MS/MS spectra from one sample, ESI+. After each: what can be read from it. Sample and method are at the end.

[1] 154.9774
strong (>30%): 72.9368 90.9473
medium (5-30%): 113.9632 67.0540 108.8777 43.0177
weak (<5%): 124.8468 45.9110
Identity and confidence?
Likely inorganic or metal-containing ion. Retention time: 611 s. Energy setting: 35.

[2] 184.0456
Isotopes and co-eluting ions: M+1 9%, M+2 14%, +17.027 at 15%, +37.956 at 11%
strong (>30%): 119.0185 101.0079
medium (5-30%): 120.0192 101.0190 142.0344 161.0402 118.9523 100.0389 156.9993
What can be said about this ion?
Precursor loses C2H2O to 142.0344. Retention time: 610 s. Energy setting: 35.

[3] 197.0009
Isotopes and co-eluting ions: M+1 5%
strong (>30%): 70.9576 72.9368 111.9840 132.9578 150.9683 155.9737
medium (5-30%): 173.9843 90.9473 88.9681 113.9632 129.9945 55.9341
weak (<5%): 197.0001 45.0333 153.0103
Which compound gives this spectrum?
Likely inorganic or metal-containing ion. Retention time: 610 s. Energy setting: 35.

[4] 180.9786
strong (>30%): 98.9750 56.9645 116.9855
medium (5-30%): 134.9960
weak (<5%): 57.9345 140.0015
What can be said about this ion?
Likely inorganic or metal-containing ion. The spectrum may be mixed. Retention time: 611 s. Energy setting: 35.

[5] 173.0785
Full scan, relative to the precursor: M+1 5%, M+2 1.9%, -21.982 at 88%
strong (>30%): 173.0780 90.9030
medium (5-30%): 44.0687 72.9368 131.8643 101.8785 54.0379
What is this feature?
The ion is C6H14NaO4+. This ion alone may not settle the call. Much of the strong signal is not assigned to this ion. Retention time: 611 s. Energy setting: 35.

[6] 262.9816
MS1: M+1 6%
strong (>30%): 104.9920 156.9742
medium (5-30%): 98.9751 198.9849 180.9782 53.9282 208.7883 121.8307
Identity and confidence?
Likely inorganic or metal-containing ion. A better scan would help confirm this. Retention time: 612 s. Energy setting: 35.

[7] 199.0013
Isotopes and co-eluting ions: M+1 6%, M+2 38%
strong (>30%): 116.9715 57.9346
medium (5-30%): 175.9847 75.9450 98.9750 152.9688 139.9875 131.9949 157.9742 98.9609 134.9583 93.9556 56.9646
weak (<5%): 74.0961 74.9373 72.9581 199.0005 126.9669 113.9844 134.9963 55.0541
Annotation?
Likely inorganic or metal-containing ion. Retention time: 610 s. Energy setting: 35.

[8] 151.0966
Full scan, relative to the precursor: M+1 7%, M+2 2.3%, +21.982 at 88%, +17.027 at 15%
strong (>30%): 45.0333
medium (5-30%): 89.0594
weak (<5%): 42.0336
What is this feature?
Likely Triethylene glycol, OCCOCCOCCO (C6H14O4, [M+H]+). Retention time: 609 s. Energy setting: 35.
Assigned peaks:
45.0333 = C2H5O+
89.0594 = C4H9O2+ (piece *CCOCCO)
Structure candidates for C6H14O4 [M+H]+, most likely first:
Triethylene glycol, OCCOCCOCCO, p=77%
none of these, p=23%

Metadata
Species: Homo sapiens
Acquired on: Thermo Orbitrap Fusion Lumos Tribrid
Study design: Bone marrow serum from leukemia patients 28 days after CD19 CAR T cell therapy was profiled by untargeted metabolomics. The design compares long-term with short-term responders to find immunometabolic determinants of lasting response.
Sample: method: HILIC positive; material: bone marrow serum; time: day 28 after CAR T infusion; treatment: CD19 CAR T cell therapy; clinical group: leukemia, long-term responder to CD19 CAR T therapy
Data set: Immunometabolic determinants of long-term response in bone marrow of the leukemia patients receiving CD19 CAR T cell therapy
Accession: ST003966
